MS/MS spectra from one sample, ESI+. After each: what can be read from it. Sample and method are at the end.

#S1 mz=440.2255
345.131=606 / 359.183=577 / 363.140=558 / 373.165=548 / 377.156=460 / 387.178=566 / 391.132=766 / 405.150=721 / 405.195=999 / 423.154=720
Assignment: Likely formula C22H30O8 ([M+NH4]+, ion C22H34NO8+). RT 389 s.

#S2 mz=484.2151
72.893=485 / 311.126=360 / 343.152=398 C20H23O5+ (C3H11NO5 lost) / 357.130=431 C20H21O6+ (C3H13NO4 lost) / 371.146=565 C21H23O6+ (C2H11NO4 lost) / 389.157=704 C21H25O7+ (C2H9NO3 lost) / 417.150=600 / 435.163=850 C22H27O9+ (CH7NO lost) / 449.175=999 / 467.189=649 C23H31O10+ (NH3 lost)
Assignment: Likely formula C23H30O10 ([M+NH4]+, ion C23H34NO10+). Estimated probability 0.93. RT 384 s.

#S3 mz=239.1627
59.049=132 C3H7O+ (C11H16O2 lost) / 81.069=101 C6H9+ (C8H14O3 lost) / 95.049=250 C6H7O+ (C8H16O2 lost) / 97.064=105 C6H9O+ (C8H14O2 lost) / 105.033=991 C7H5O+ (C7H18O2 lost) / 119.085=89 C9H11+ (C5H12O3 lost) / 163.074=999 / 179.106=129 C11H15O2+ (C3H8O lost) / 221.152=405 C14H21O2+ (H2O lost) / 239.163=312 C14H23O3+ (precursor)
Assignment: Likely formula C14H22O3 ([M+H]+, ion C14H23O3+). Estimated probability 0.81. RT 413 s.

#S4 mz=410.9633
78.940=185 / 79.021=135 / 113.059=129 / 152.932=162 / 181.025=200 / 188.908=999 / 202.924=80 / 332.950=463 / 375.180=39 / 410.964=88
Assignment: Likely inorganic or metal-containing ion. This scan alone may not settle the call. Estimated probability 0.78. RT 393 s.

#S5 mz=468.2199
155.069=442 C8H11O3+ / 213.147=750 C12H21O3+ / 341.136=387 C20H21O5+ (C3H13NO4 lost) / 373.165=574 / 391.178=400 / 401.158=619 / 415.163=388 / 419.175=720 / 433.181=999 / 451.199=508
Assignment: Likely formula C23H30O9 ([M+NH4]+, ion C23H34NO9+). Estimated probability 0.91. RT 410 s.

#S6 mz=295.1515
175.074=110 C11H11O2+ (C5H12O3 lost) / 175.111=101 C12H15O+ (C4H8O4 lost) / 189.090=96 C12H13O2+ (C4H10O3 lost) / 203.105=119 C13H15O2+ (C3H8O3 lost) / 217.121=151 C14H17O2+ (C2H6O3 lost) / 221.115=92 / 235.131=184 C14H19O3+ (C2H4O2 lost) / 263.126=168 C15H19O4+ (CH4O lost) / 277.142=103 C16H21O4+ (H2O lost) / 295.151=999 C16H23O5+ (precursor)
Assignment: Likely formula C16H22O5 ([M+H]+, ion C16H23O5+). Estimated probability 0.87. RT 410 s.

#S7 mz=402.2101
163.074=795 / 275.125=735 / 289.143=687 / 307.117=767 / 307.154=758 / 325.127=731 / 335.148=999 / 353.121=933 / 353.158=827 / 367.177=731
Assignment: Likely formula C19H28O8 ([M+NH4]+, ion C19H32NO8+). RT 388 s.

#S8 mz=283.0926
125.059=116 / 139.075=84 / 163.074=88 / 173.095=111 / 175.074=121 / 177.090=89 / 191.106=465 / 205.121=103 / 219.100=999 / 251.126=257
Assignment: Composition C12H20KO5+; not identified further. This ion alone may not settle the call. RT 397 s.

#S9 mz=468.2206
313.141=473 / 327.156=410 C20H23O4+ (C3H11NO5 lost) / 355.151=477 C21H23O5+ (C2H11NO4 lost) / 373.163=496 / 387.181=390 / 401.158=538 C22H25O7+ (CH9NO2 lost) / 415.172=392 C23H27O7+ (2 H2O + NH3 lost) / 419.173=635 / 433.183=999 C23H29O8+ (H2O + NH3 lost) / 451.203=497
Assignment: Best ion formula, uncertain: C23H34NO9+. This ion alone may not settle the call. Estimated probability 0.79. RT 385 s.

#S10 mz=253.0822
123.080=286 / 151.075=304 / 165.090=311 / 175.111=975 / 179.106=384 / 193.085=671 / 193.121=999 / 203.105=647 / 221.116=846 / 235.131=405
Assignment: Composition C11H18KO4+; not identified further. This ion alone may not settle the call. RT 379 s.

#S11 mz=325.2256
84.080=145 C5H10N+ / 86.096=999 C5H12N+ / 91.054=606 C7H7+ / 107.049=64 C7H7O+ / 163.074=88 / 167.069=68 / 233.164=447 C14H21N2O+ (C7H8 lost) / 247.131=66 / 307.152=59 / 325.225=475 C21H29N2O+ (precursor)
Assignment: [M]+ of C21H29N2O; probably Denatonium, CC[N+](CC)(CC(=O)Nc1c(C)cccc1C)Cc1ccccc1 or a near isomer. Estimated probability 0.80. RT 384 s.
Chance of each structure for C21H29N2O [M]+: Denatonium, CC[N+](CC)(CC(=O)Nc1c(C)cccc1C)Cc1ccccc1 (0.46) | other (0.54)

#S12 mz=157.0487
68.997=891 C3HO2+ (C4H8O2 lost) / 97.064=122 / 97.101=179 / 105.018=356 C3H5O4+ (C4H4 lost) / 106.991=136 / 111.007=142 C5H3O3+ (C2H6O lost) / 115.038=242 C5H7O3+ (C2H2O lost) / 125.002=165 / 129.017=500 C5H5O4+ (C2H4 lost) / 133.049=999
Assignment: Composition C7H9O4+; not identified further. Estimated probability 0.99. RT 385 s.

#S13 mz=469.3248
72.061=23 / 81.033=116 C5H5O+ / 141.054=103 C7H9O3+ / 153.054=25 C8H9O3+ / 170.153=49 C10H20NO+ / 220.954=102 / 411.283=24 C22H39N2O5+ (C3H6O lost) / 451.014=30 / 451.314=96 C25H43N2O5+ (H2O lost) / 469.325=999 C25H45N2O6+ (precursor)
Assignment: Best ion formula, uncertain: C25H45N2O6+. Estimated probability 0.53. RT 380 s.

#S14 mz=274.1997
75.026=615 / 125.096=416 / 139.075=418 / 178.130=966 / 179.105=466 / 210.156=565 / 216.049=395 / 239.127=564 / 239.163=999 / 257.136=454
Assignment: Likely formula C14H24O4 ([M+NH4]+, ion C14H28NO4+). RT 409 s.

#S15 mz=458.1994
303.121=440 / 313.105=385 C18H17O5+ (C3H15NO5 lost) / 331.115=658 C18H19O6+ (C3H13NO4 lost) / 345.131=510 C19H21O6+ (C2H11NO4 lost) / 349.126=445 C18H21O7+ (C3H11NO3 lost) / 363.142=834 C19H23O7+ (C2H9NO3 lost) / 391.133=791 / 395.167=428 C20H27O8+ (CH5NO2 lost) / 409.144=999 / 423.157=831
Assignment: Likely formula C21H28O10 ([M+NH4]+, ion C21H32NO10+). Estimated probability 0.94. RT 382 s.

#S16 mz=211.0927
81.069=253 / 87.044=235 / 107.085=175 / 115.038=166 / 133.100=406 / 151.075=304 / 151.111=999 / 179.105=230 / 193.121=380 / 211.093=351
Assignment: Likely formula C9H16O4 ([M+Na]+, ion C9H16NaO4+). RT 390 s.

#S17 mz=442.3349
57.033=54 C3H5O+ / 59.049=999 C3H7O+ / 115.075=35 / 117.090=478 C6H13O2+ / 175.132=173 C9H19O3+ / 233.173=59 C12H25O4+ / 393.151=40 / 407.161=30 / 425.308=50 C21H45O8+ (NH3 lost)
Assignment: [M+NH4]+ of C21H44O8, probably PPG (7), CC(O)COC(C)COC(C)COC(C)COC(C)COC(C)COC(C)CO. Likely class: Organooxygen compounds. Estimated probability 0.84. RT 410 s.
Chance of each structure for C21H44O8 [M+NH4]+: PPG (7), CC(O)COC(C)COC(C)COC(C)COC(C)COC(C)COC(C)CO (0.84) | CC(O)COCC(C)OCC(C)OCC(C)OCC(C)OCC(C)OCC(C)O (0.03) | other (0.13)

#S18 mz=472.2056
107.049=704 C7H7O+ / 155.069=329 C8H11O3+ / 171.079=878 C12H11O+ / 173.095=272 C12H13O+ / 197.095=881 C14H13O+ / 211.111=598 C15H15O+ / 221.095=316 C16H13O+ / 247.087=999 C15H16ClO+ / 265.098=292 C15H18ClO2+ / 419.160=308 C23H28ClO5+ (2 H2O + NH3 lost)
Assignment: Best ion formula, uncertain: C23H35ClNO7+. Estimated probability 0.65. RT 414 s.

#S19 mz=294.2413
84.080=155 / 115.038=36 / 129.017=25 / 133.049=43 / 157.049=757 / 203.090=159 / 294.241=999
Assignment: Small ions: 84.080 C5H10N+. Possible markers: 84.080 (lysine or pipecolate immonium). No confident formula. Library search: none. RT 384 s.

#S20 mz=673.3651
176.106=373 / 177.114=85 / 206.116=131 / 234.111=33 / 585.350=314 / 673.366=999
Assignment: Candidate ion formulas, none certain: C36H53N2O10+ (score 0.18, explains 100%). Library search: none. RT 396 s.

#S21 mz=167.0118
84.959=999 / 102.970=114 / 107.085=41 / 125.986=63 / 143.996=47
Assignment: Likely inorganic or metal-containing ion. This scan alone may not settle the call. Estimated probability 0.78. RT 413 s.

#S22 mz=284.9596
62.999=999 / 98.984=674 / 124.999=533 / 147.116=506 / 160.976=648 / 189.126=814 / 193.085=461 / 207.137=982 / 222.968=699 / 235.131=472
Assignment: Tentatively Tris(2-chloroethyl) phosphate, O=P(OCCCl)(OCCCl)OCCCl or a related isomer (C6H12Cl3O4P, [M+H]+). Much of the strong signal is not assigned to this ion. RT 410 s.

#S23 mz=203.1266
55.054=149 C4H7+ (C6H12O4 lost) / 83.085=213 C6H11+ (C4H8O4 lost) / 93.069=74 C7H9+ (C3H10O4 lost) / 97.101=699 C7H13+ (C3H6O4 lost) / 107.085=252 C8H11+ (C2H8O4 lost) / 125.095=999 C8H13O+ (C2H6O3 lost) / 135.080=158 C9H11O+ (CH8O3 lost) / 153.090=132 C9H13O2+ (CH6O2 lost) / 157.121=72 C9H17O2+ (CH2O2 lost) / 203.126=265 C10H19O4+ (precursor)
Assignment: Tentatively COC(=O)CCCCCCCC(=O)O or a related isomer (C10H18O4, [M+H]+). Estimated probability 0.52. RT 394 s.
Chance of each structure for C10H18O4 [M+H]+: COC(=O)CCCCCCCC(=O)O (0.39) | Sebacic acid, O=C(O)CCCCCCCCC(=O)O (0.09) | other (0.52)

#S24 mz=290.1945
115.075=999 C6H11O2+ (C8H17NO3 lost) / 135.080=230 C9H11O+ (C5H17NO4 lost) / 136.042=271 / 157.085=246 C8H13O3+ (C6H15NO2 lost) / 181.085=280 / 205.121=283 C13H17O2+ (CH11NO3 lost) / 213.110=287 C11H17O4+ (C3H11NO lost) / 223.096=300 / 230.116=215 / 241.105=360
Assignment: Likely formula C14H24O5 ([M+NH4]+, ion C14H28NO5+). Estimated probability 0.86. RT 395 s.

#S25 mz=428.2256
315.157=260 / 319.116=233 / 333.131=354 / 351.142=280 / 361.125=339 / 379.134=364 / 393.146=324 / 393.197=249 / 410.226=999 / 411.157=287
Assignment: Likely formula C21H30O8 ([M+NH4]+, ion C21H34NO8+). Much of the strong signal is not assigned to this ion. RT 379 s.

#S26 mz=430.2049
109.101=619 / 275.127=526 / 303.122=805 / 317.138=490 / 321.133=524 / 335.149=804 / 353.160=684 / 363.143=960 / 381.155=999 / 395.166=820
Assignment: Composition C20H32NO9+; not identified further. RT 411 s.

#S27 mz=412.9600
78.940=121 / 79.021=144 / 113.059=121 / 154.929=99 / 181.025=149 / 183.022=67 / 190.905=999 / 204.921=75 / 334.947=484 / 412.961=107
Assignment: Likely inorganic or metal-containing ion. This scan alone may not settle the call. Estimated probability 0.78. RT 393 s.

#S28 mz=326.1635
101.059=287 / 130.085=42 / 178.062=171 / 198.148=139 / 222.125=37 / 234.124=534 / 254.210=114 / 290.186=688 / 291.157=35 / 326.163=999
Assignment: Mass differences fit HCl to 290.186. Small ions: 130.085 C6H12NO2+, 101.059 C5H9O2+. No confident formula. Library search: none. RT 394 s.

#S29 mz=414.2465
83.049=557 C5H7O+ / 143.069=559 C7H11O3+ / 165.090=512 C10H13O2+ / 183.100=999 C10H15O3+ / 190.905=437 / 192.902=597 / 319.152=488 C18H23O5+ (C3H13NO2 lost) / 347.146=497 / 365.157=464 / 379.174=682
Assignment: Best ion formula, uncertain: C21H36NO7+. Estimated probability 0.84. RT 394 s.

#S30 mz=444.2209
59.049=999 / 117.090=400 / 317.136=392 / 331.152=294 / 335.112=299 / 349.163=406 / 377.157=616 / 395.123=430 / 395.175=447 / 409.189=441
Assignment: Likely formula C21H30O9 ([M+NH4]+, ion C21H34NO9+). RT 408 s.

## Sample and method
Source given for the study: environmental samples
Method: laboratory 30
Material: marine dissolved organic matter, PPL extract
Extract: PPL solid-phase extraction
Data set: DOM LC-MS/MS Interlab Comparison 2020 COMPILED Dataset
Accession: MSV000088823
